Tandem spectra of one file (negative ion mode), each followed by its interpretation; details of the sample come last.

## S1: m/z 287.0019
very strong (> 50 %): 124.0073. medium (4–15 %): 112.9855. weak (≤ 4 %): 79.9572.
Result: Best ion formula, uncertain: C8H8NaO10-. Another ion of the same compound would help confirm this. Some main peaks are unassigned, so the spectrum may be mixed. The spectrum may be mixed. Observed at 2.1 min. Energy setting: 30.

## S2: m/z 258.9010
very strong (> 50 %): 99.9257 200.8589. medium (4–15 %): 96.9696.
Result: Likely inorganic or metal-containing ion. Observed at 3.1 min. Energy setting: 30.

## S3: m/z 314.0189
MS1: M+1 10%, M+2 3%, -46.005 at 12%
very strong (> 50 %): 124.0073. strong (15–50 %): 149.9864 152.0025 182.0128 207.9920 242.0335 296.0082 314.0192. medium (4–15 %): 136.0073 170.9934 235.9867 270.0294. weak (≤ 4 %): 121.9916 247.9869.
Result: Losses from the precursor: H2O to 296.0082. Best ion formula, uncertain: C8H12NO10S-. Another ion of the same compound would help confirm this. Observed at 1.9 min. Energy setting: 30.

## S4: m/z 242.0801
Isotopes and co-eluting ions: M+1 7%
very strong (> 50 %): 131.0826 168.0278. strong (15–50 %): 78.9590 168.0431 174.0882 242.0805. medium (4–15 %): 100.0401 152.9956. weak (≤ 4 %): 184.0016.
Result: Fragment formulas: 168.0431 C4H11NO4P-, 152.9956 C3H6O5P-, 78.9590 O3P-. The ion is C7H17NO6P-. Some main peaks are unassigned, so the spectrum may be mixed. Observed at 1.9 min. Energy setting: 30.

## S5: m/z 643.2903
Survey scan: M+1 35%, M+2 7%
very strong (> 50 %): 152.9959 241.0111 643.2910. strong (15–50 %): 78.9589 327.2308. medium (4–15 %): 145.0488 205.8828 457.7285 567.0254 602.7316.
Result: Probably LPI 22:6, C31H49O12P, as [M-H]-. A better scan would help confirm this. Observed at 4.2 min. Energy setting: 30.

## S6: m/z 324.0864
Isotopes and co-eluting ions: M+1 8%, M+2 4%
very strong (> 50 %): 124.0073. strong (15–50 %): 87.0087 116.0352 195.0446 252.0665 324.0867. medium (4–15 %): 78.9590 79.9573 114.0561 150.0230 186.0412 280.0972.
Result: Losses from the precursor: C5H7NO3 to 195.0446. Formula candidates: C10H18N3O7S- 0.71. Top candidate: [M-H]- of C10H19N3O7S. If C10H18N3O7S-: main product ions: 124.0073 C2H6NO3S-, 116.0352 C4H6NO3-. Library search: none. Observed at 1.8 min. Energy setting: 30.

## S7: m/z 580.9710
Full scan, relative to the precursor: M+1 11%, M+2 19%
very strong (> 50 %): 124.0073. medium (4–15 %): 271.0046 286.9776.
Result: No confident formula. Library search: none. Observed at 2.0 min. Energy setting: 30.

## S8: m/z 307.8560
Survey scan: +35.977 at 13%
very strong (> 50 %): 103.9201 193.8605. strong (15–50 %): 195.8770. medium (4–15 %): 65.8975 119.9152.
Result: Likely inorganic or metal-containing ion. Observed at 0.0 min. Energy setting: 30.

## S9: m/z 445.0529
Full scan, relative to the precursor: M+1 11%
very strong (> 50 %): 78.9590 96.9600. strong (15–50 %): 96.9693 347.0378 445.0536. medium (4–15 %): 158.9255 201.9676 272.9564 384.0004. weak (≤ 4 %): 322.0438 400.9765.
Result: The ion is C11H19N4O11P2-. Class: Pyrimidine nucleotides. Observed at 1.8 min. Energy setting: 30.

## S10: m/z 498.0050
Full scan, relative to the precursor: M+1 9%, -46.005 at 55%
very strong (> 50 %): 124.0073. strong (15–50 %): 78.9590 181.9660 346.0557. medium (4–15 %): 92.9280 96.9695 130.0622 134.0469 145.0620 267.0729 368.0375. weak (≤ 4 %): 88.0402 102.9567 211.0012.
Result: No confident formula. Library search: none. Observed at 1.9 min. Energy setting: 30.

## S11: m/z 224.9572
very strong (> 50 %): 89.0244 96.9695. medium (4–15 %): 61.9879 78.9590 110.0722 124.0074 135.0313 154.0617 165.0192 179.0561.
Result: No confident formula. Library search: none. Observed at 2.1 min. Energy setting: 30.

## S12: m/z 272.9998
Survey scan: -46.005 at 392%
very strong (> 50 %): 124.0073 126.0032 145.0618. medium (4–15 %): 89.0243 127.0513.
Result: No confident formula. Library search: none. Observed at 2.1 min. Energy setting: 30.

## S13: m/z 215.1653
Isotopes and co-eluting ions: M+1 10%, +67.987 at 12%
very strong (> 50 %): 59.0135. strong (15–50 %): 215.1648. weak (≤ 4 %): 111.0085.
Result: Ion C12H23O3-, likely [M-H]- of C12H24O3; structure open. Observed at 4.6 min. Energy setting: 30.
Chance of each structure for C12H24O3 [M-H]-: 3-hydroxylauric acid, CCCCCCCCCC(O)CC(=O)O: 0.21; not listed: 0.79

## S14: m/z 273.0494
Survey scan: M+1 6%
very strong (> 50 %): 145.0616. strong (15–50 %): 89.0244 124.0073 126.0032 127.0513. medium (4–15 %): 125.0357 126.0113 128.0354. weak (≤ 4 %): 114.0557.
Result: Formula candidates: C6H14N2O8P- 0.80. Top candidate: [M-H]- of C6H15N2O8P. If C6H14N2O8P-: fragment formulas: 145.0616 C5H9N2O3-, 128.0354 C5H6NO3-, 127.0513 C5H7N2O2-, 125.0357 C5H5N2O2-, 89.0244 C3H5O3-. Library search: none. Observed at 2.1 min. Energy setting: 30.

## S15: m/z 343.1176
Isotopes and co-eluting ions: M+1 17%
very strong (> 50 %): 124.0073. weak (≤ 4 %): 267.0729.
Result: Formula candidates: C13H20N4O5P- 0.20. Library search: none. Observed at 2.2 min. Energy setting: 30.

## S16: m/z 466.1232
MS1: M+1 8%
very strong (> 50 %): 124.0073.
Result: Formula candidates: C16H25N3O11P- 0.86. Top candidate: [M-H]- of C16H26N3O11P. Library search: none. Observed at 2.1 min. Energy setting: 30.

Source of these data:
MS platform: Thermo Q Exactive Orbitrap
Preparation in this study: Heart tissue (15 mg) extracted with 90% isopropanol, dried, reconstituted in acetonitrile/isopropanol/water with Splash Lipidomix standards. C18 reversed-phase UHPLC, Q Exactive Orbitrap, data-dependent MS/MS, positive and negative mode in separate runs.
Method: negative mode
Run type: pooled QC
Sample: material: Heart; genotype: WT; chromatography: Reversed phase; Imtakt Cadenza CD-C18 (150 x 2.1mm, 3um)
Data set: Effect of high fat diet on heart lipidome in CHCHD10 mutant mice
